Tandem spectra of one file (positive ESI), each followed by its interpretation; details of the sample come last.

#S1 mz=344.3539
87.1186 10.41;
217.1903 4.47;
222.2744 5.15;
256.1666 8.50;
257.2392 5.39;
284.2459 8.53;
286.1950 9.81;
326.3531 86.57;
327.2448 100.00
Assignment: Best ion formula, uncertain: C21H46NO2+. This scan alone may not settle the call. Some main peaks are unassigned, so the spectrum may be mixed. tR 11.3 min.

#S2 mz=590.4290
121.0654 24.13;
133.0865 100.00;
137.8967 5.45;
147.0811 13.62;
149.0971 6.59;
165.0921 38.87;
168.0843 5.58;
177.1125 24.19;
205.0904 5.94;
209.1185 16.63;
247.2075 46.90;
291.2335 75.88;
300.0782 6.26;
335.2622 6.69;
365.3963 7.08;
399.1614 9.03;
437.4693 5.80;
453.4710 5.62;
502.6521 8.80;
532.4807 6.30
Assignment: Tentatively CCCCCCCCCc1ccc(OCCOCCOCCOCCOCCOCCOCCOCCO)cc1 or a related isomer (C31H56O9, [M+NH4]+). tR 11.3 min.
Structure candidates for C31H56O9 [M+NH4]+, most likely first: CCCCCCCCCc1ccc(OCCOCCOCCOCCOCCOCCOCCOCCO)cc1 0.34 | CCC(C)CCC(CC)c1ccc(OCCOCCOCCOCCOCCOCCOCCOCCO)cc1 0.04 | CCCCCCC(C)(C)c1ccc(OCCOCCOCCOCCOCCOCCOCCOCCO)cc1 0.04 | CCCCC(CCCC)c1ccc(OCCOCCOCCOCCOCCOCCOCCOCCO)cc1 0.03 | none of these 0.55
Peaks: 291.2335 C19H31O2+ | 247.2075 C17H27O+ | 209.1185 C12H17O3+ | 165.0921 C10H13O2+ | 149.0971 C10H13O+ | 147.0811 C10H11O+ | 121.0654 C8H9O+

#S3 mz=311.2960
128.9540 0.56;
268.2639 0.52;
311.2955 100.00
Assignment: Best ion formula, uncertain: C20H39O2+. This ion alone may not settle the call. tR 10.9 min.

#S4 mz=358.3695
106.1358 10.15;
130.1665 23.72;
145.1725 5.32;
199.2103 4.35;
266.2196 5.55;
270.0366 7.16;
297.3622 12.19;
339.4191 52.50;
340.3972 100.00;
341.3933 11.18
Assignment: Best ion formula, uncertain: C22H48NO2+. tR 11.3 min.

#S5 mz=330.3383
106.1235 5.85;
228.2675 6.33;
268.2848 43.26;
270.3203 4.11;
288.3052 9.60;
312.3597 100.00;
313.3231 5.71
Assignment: Best ion formula, uncertain: C20H44NO2+. Some main peaks are unassigned, so the spectrum may be mixed. tR 11.1 min.

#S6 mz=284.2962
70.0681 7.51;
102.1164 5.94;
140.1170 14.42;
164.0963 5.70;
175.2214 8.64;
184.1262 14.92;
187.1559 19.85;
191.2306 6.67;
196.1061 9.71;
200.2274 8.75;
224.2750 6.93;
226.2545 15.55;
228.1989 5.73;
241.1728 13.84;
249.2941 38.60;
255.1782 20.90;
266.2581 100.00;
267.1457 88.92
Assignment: Best ion formula, uncertain: C18H38NO+. Some main peaks are unassigned, so the spectrum may be mixed. tR 11.2 min.

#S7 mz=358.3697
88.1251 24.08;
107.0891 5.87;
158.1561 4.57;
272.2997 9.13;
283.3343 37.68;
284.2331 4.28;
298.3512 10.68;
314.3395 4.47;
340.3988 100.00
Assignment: Best ion formula, uncertain: C22H48NO2+. tR 11.0 min.

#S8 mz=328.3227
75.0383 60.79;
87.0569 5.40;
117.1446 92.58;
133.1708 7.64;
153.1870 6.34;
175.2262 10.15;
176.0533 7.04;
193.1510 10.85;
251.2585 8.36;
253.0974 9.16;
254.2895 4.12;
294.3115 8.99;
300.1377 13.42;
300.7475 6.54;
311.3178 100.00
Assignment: Best ion formula, uncertain: C20H42NO2+. Some main peaks are unassigned, so the spectrum may be mixed. tR 11.4 min.

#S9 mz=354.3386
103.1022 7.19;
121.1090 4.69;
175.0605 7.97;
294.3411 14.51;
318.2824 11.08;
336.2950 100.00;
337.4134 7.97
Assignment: Best ion formula, uncertain: C22H44NO2+. This scan alone may not settle the call. Some main peaks are unassigned, so the spectrum may be mixed. tR 11.4 min.

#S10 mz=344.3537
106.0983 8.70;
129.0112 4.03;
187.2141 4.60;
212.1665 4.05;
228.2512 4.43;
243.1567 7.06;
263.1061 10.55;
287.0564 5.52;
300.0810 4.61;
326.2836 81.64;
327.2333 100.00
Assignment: Best ion formula, uncertain: C21H46NO2+. Some main peaks are unassigned, so the spectrum may be mixed. tR 11.1 min.

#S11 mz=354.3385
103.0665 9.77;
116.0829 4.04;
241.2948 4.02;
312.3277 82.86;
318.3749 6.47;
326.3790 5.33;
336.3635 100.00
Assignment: Best ion formula, uncertain: C22H44NO2+. Some main peaks are unassigned, so the spectrum may be mixed. tR 11.1 min.

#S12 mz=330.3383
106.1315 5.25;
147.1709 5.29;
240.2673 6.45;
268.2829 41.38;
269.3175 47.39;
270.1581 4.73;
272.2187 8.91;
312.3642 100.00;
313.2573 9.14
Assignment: Best ion formula, uncertain: C20H44NO2+. Some main peaks are unassigned, so the spectrum may be mixed. tR 11.4 min.

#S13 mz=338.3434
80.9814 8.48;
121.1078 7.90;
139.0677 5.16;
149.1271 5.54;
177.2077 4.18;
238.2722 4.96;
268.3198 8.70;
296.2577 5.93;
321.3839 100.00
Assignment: Best ion formula, uncertain: C22H44NO+. This scan alone may not settle the call. Some main peaks are unassigned, so the spectrum may be mixed. tR 11.3 min.

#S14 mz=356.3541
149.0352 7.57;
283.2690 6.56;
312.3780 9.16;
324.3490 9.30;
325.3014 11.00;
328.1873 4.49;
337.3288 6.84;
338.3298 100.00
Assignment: Best ion formula, uncertain: C22H46NO2+. Some main peaks are unassigned, so the spectrum may be mixed. tR 11.4 min.

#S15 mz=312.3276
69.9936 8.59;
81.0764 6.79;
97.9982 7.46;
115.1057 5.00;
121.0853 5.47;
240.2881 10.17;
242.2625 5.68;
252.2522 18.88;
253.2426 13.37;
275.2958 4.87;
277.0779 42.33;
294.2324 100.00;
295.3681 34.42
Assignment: Best ion formula, uncertain: C20H42NO+. This scan alone may not settle the call. Some main peaks are unassigned, so the spectrum may be mixed. tR 11.3 min.

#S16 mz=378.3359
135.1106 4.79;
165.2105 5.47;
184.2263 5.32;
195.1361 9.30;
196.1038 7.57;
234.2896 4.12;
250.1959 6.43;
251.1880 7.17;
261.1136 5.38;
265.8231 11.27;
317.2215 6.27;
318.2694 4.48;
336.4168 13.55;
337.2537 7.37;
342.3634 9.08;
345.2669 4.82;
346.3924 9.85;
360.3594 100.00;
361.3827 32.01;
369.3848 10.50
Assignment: Composition C22H45NNaO2+; not identified further. This ion alone may not settle the call. Some main peaks are unassigned, so the spectrum may be mixed. tR 11.3 min.

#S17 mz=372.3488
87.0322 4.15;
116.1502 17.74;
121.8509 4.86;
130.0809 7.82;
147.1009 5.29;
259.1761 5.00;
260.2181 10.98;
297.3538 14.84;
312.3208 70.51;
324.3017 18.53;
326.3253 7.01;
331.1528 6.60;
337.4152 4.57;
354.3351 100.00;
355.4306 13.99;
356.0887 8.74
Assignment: Best ion formula, uncertain: C22H46NO3+. tR 11.4 min.

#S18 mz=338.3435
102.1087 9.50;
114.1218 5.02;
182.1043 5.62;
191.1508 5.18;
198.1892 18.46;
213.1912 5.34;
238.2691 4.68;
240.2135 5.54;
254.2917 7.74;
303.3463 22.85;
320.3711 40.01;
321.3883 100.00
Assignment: Best ion formula, uncertain: C22H44NO+. This scan alone may not settle the call. Some main peaks are unassigned, so the spectrum may be mixed. tR 11.0 min.

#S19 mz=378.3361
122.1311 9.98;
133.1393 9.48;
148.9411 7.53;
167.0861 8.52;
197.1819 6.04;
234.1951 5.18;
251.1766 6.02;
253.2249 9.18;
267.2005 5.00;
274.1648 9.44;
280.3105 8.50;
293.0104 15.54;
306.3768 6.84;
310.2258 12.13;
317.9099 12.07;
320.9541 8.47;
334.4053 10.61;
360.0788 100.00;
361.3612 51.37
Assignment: Best ion formula, uncertain: C22H45NNaO2+. This ion alone may not settle the call. Some main peaks are unassigned, so the spectrum may be mixed. tR 11.0 min.

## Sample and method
Organism: Homo sapiens
Mass spectrometer: LTQ Orbitrap Velos
Preparation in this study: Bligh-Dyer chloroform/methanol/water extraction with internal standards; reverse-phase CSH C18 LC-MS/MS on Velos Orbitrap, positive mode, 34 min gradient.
Strain: HEK293T
Time: 48 h
Material: cells
Treatment: viral protein NSP7 plasmid
Study: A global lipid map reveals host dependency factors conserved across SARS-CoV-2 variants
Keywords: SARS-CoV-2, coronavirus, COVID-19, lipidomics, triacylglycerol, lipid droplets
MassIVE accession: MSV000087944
